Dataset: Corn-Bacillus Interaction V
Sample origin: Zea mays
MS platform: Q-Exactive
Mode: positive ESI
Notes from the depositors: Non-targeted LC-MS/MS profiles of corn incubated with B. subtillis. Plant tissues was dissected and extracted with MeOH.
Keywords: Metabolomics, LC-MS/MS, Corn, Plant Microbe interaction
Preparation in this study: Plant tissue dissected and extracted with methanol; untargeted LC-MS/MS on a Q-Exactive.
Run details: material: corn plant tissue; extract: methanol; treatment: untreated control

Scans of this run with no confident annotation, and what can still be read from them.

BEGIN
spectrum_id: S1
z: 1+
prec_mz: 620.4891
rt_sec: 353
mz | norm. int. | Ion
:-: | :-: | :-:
107.0856 | 628 | C8H11+
125.0962 | 340 | C8H13O+
133.1013 | 223 | C10H13+
145.1013 | 214 | C11H13+
203.1279 | 365 | C10H19O4+
257.1900 | 221 | C18H25O+
275.2004 | 999 | C18H27O2+
276.2038 | 267 | 
289.2160 | 325 | C19H29O2+
307.2261 | 224 | C19H31O3+
END
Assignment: Best ion formula, uncertain: C37H66NO6+.

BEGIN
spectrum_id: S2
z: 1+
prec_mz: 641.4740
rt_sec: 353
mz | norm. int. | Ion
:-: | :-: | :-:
207.1382 | 101 | C13H19O2+
216.1386 | 217 | C14H18NO+
234.1491 | 307 | C14H20NO2+
235.1329 | 156 | C14H19O3+
244.1334 | 114 | C15H18NO2+
262.1437 | 192 | C15H20NO3+
280.1542 | 999 | C15H22NO4+
281.1576 | 140 | 
298.1646 | 531 | C15H24NO5+
299.1682 | 97 | 
END
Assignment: Best ion formula, uncertain: C35H65N2O8+.

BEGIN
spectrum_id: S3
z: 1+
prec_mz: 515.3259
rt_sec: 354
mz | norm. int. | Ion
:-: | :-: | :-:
81.0709 | 258 | C6H9+
251.0467 | 387 | C12H12O4P+
291.0776 | 369 | C15H16O4P+
307.1091 | 500 | C16H20O4P+
347.1410 | 629 | C19H24O4P+
363.1723 | 995 | C20H28O4P+
403.2042 | 999 | C23H32O4P+
404.2100 | 317 | 
419.2350 | 479 | C24H36O4P+ loss of C7H12
459.2656 | 602 | C27H40O4P+ loss of C4H8
END
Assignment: Likely formula C31H47O4P ([M+H]+, ion C31H48O4P+).
Candidates for C31H47O4P [M+H]+, with the chance of each: C=C(C)OP(=O)(Oc1ccc(C(C)(C)C)cc1C(C)(C)C)Oc1ccc(C(C)(C)C)cc1C(C)(C)C (in silico) 0.15; CC=COP(=O)(Oc1ccc(C(C)(C)C)cc1C(C)(C)C)Oc1ccc(C(C)(C)C)cc1C(C)(C)C (in silico) 0.03; none of these 0.82

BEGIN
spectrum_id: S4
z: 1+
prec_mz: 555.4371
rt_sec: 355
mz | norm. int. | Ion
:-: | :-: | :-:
107.0492 | 37 | 
162.1279 | 35 | 
163.1119 | 90 | C11H15O+
190.1228 | 160 | C12H16NO+
208.1334 | 142 | C12H18NO2+
218.1180 | 61 | C13H16NO2+
236.1283 | 341 | C13H18NO3+
237.1316 | 52 | 
254.1387 | 999 | C13H20NO4+
255.1420 | 165 | 
END
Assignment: Best ion formula, uncertain: C31H59N2O6+.

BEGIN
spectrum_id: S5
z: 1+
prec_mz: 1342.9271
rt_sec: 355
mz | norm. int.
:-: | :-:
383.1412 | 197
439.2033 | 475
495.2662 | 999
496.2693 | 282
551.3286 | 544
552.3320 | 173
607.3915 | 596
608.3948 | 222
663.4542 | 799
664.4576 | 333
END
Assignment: Best ion formula, uncertain: C84H130NO8P2+. This ion alone may not settle the call. Much of the strong signal is not assigned to this ion.

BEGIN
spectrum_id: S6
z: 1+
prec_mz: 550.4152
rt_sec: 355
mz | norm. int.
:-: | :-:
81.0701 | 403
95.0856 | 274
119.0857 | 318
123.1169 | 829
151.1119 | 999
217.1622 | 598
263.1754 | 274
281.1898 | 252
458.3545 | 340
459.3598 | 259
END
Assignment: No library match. Formula: undetermined. Small ions: 151.1119 C10H15O+, 123.1169 C9H15+, 119.0857 C9H11+, 95.0856 C7H11+, 81.0701 C6H9+.

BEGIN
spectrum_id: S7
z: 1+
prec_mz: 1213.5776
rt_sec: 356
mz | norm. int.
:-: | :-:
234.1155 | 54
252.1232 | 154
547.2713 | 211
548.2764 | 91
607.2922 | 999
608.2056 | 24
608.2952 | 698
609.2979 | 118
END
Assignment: Best ion formula, uncertain: C72H77N8O10+. Much of the strong signal is not assigned to this ion.

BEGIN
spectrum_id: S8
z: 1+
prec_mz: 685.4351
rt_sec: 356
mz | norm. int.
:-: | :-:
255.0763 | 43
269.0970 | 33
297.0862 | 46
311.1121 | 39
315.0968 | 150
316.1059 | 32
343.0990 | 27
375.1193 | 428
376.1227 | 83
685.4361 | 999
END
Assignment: Composition C42H63NaO4P+; not identified further. This ion alone may not settle the call.

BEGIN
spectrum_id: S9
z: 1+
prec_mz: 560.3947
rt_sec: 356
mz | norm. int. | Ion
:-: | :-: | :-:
153.0924 | 75 | 
181.0875 | 92 | 
197.0832 | 144 | C13H11NO+•
199.0995 | 215 | C13H13NO+•
213.0784 | 79 | C13H11NO2+•
216.1028 | 66 | C13H14NO2+
241.1071 | 285 | C12H17O5+
311.2265 | 165 | 
388.2519 | 61 | 
560.3920 | 999 | C31H55NNaO6+ precursor
END
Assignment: Likely formula C31H55NO6 ([M+Na]+, ion C31H55NNaO6+). This scan alone may not settle the call.

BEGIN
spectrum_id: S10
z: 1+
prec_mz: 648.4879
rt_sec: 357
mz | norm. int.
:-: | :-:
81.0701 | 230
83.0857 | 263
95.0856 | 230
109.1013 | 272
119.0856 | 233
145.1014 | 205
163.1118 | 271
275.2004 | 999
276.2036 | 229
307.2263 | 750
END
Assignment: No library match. Formula: undetermined. Small ions: 163.1118 C11H15O+, 145.1014 C11H13+, 119.0856 C9H11+, 109.1013 C8H13+, 95.0856 C7H11+, 83.0857 C6H11+, 81.0701 C6H9+.

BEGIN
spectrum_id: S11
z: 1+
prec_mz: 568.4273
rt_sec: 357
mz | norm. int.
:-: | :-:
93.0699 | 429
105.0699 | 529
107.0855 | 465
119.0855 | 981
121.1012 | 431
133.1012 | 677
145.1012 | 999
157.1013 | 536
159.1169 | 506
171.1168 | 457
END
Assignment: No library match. Tentative formulas, best first: C38H54N3O+ (score 0.16, explains 100%). Small ions: 171.1168 C13H15+, 159.1169 C12H15+, 157.1013 C12H13+, 145.1012 C11H13+, 133.1012 C10H13+, 121.1012 C9H13+, 119.0855 C9H11+, 107.0855 C8H11+, 105.0699 C8H9+, 93.0699 C7H9+.

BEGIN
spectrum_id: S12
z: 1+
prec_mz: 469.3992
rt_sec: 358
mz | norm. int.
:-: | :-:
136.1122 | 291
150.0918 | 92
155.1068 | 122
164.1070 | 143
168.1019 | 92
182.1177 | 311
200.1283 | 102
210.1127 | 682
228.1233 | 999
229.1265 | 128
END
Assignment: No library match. Tentative formulas, best first: C27H53N2O4+ (score 0.24, explains 79%). Small ions: 155.1068 C9H15O2+, 150.0918 C9H12NO+, 136.1122 C9H14N+.

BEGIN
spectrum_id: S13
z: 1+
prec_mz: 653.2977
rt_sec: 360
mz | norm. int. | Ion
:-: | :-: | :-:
311.2942 | 235 | 
465.2288 | 297 | 
503.2448 | 400 | 
535.2711 | 455 | 
536.2736 | 220 | 
579.2608 | 847 | C34H35N4O5+ loss of C3H6O2
580.2639 | 405 | 
594.2830 | 219 | 
621.2710 | 284 | C36H37N4O6+ loss of CH4O
653.2976 | 999 | C37H41N4O7+ precursor
END
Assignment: Best ion formula, uncertain: C37H41N4O7+.
Candidates for C37H40N4O7 [M+H]+, with the chance of each: C=Cc1c2[nH]c(c1C)C=C1N=C(C(=C(O)C(=O)OC)C3=NC(=CC4=NC(=C2)C(C)=C4CC)C(C)=C3C(=O)OC)C(CCC(=O)OC)C1C 0.20; C=CC1=C(C)C2=NC1=CC1=NC(=C(CC)C1=CO)C=C1N=C(C(CC(=O)OC)=C3NC(=C2)C(C)C3CCC(=O)OC)C(C(=O)OC)=C1C 0.04; C=Cc1c(C)c2cc3nc(c4c5nc(cc6[nH]c(cc1[nH]2)c(C)c6CC)C(C)=C5C(=O)OC4(OC)C(=O)OC)C(CCC(=O)OC)C3C 0.04; none of these 0.72

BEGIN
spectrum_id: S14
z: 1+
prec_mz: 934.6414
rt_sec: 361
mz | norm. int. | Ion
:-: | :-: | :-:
107.0492 | 246 | C7H7O+ hydroxybenzyl
163.1119 | 499 | C11H15O+
219.1746 | 465 | C15H23O+ (piece *Cc1cc(C(C)(C)C)c(O)c(C(C)(C)C)c1)
415.1755 | 999 | C23H27O7+
416.1789 | 236 | 
471.2379 | 699 | C27H35O7+
527.3005 | 723 | C31H43O7+
528.3041 | 255 | 
563.2277 | 243 | 
581.2388 | 251 | C32H37O10+
END
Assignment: [M+NH4]+ of C56H84O10, probably CC(C)(C)c1cc(CCC(=O)OCC(CO)(COC(=O)CCc2cc(C(C)(C)C)c(O)c(C(C)(C)C)c2)COC(=O)CCc2cc(C(C)(C)C)c(O)c(C(C)(C)C)c2)cc(C(C)(C)C)c1O.
Candidates for C56H84O10 [M+NH4]+, with the chance of each: CC(C)(C)c1cc(CCC(=O)OCC(CO)(COC(=O)CCc2cc(C(C)(C)C)c(O)c(C(C)(C)C)c2)COC(=O)CCc2cc(C(C)(C)C)c(O)c(C(C)(C)C)c2)cc(C(C)(C)C)c1O 0.75; none of these 0.25

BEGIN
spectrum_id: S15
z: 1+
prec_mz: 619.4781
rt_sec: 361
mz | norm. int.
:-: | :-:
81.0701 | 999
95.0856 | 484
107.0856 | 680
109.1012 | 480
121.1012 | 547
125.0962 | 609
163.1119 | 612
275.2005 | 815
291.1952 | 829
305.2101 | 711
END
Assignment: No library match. Tentative formulas, best first: C34H67O9+ (score 0.80, explains 100%). If right, neutral C34H66O9, [M+H]+. Assuming C34H67O9+: main product ions: 305.2101 C19H29O3+, 291.1952 C18H27O3+, 275.2005 C18H27O2+, 163.1119 C11H15O+, 125.0962 C8H13O+, 121.1012 C9H13+, 109.1012 C8H13+, 107.0856 C8H11+, 95.0856 C7H11+, 81.0701 C6H9+.
